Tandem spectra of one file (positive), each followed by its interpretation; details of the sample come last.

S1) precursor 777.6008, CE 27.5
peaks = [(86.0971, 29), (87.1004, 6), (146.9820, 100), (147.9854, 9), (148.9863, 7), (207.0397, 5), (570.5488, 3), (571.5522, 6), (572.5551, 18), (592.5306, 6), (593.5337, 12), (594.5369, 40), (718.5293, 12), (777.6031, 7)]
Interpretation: Neutral losses: C3H9N to 718.5293. Fragments with one fitting formula: 86.0971 C5H12N+. Commonly read as 86.0971 (leucine or isoleucine immonium), though other structures fit. Formula: undetermined. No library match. Observed at 632 s.

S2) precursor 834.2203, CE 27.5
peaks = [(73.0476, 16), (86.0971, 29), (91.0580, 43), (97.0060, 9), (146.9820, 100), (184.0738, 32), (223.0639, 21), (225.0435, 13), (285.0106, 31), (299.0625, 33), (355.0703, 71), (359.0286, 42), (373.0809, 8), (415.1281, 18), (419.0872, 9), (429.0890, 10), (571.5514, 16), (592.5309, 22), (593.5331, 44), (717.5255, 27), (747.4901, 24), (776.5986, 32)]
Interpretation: Reads as siloxane background ion. This scan alone may not settle the call. Observed at 639 s.

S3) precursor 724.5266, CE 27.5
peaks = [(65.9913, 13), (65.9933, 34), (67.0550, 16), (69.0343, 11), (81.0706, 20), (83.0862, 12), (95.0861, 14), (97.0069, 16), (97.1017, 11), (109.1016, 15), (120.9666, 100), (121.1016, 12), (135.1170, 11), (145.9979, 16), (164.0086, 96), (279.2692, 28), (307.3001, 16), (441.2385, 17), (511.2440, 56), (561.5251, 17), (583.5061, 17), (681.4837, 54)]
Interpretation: Ion formula C39H76NNaO7P+; adduct and structure open. Observed at 732 s.
Peak formulas, by exact mass: 681.4837 C37H71NaO7P+ (loss of C2H5N); 583.5061 C37H68NaO3+; 561.5251 C37H69O3+; 441.2385 C21H39NaO6P+; 307.3001 C21H39O+; 279.2692 C19H35O+; 164.0086 C2H8NNaO4P+; 145.9979 C2H6NNaO3P+; 135.1170 C10H15+; 121.1016 C9H13+; 109.1016 C8H13+; 97.1017 C7H13+; 95.0861 C7H11+; 83.0862 C6H11+; 81.0706 C6H9+; 69.0343 C4H5O+; 67.0550 C5H7+

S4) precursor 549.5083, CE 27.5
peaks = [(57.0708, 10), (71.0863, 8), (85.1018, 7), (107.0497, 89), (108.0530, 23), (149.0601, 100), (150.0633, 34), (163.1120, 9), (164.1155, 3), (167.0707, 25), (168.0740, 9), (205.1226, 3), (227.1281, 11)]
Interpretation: [M+NH4]+ of C35H62O3; probably Irganox 1076, CCCCCCCCCCCCCCCCCCOC(=O)CCc1cc(C(C)(C)C)c(O)c(C(C)(C)C)c1 or a near isomer. The selected precursor is its M+1 isotope peak. Observed at 781 s.

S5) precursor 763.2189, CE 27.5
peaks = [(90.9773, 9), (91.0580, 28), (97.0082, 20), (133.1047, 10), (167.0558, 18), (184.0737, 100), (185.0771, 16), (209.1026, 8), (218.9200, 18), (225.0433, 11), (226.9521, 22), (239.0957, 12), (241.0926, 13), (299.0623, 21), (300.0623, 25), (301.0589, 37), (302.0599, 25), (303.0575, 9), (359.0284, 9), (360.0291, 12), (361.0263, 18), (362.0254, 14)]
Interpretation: Formula: undetermined. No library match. Observed at 794 s.

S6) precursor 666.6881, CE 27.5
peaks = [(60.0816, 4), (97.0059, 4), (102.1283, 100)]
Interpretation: Tentative formulas, best first: C42H88N3O2+ (55% of fragment height). Assuming C42H88N3O2+: assigned ions: 102.1283 C6H16N+, 60.0816 C3H10N+. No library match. Observed at 811 s.

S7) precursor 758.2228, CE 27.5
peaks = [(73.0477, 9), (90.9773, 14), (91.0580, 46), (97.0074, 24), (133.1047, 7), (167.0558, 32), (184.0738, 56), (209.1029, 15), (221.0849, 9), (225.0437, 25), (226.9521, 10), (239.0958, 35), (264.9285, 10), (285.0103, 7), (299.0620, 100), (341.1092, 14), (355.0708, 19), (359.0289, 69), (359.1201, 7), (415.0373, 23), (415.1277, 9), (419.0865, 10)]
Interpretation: Reads as siloxane background ion. Observed at 955 s.

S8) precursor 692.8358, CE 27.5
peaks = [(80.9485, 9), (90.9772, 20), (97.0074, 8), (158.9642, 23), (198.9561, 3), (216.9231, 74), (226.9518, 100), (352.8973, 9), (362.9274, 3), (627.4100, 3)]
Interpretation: Reads as inorganic or metal-containing ion. Observed at 963 s.

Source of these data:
Organism: Homo sapiens
Instrument: Thermo Q Exactive Orbitrap
Preparation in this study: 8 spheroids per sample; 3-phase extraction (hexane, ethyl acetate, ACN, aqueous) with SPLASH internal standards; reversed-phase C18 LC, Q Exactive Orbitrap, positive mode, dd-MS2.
Extract: ACN phase
Method: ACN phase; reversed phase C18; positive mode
Strain: TERT-hWA
Treatment: adipogenic differentiation cocktail
Material: Adipocyte spheroids
Time: day 12
Project: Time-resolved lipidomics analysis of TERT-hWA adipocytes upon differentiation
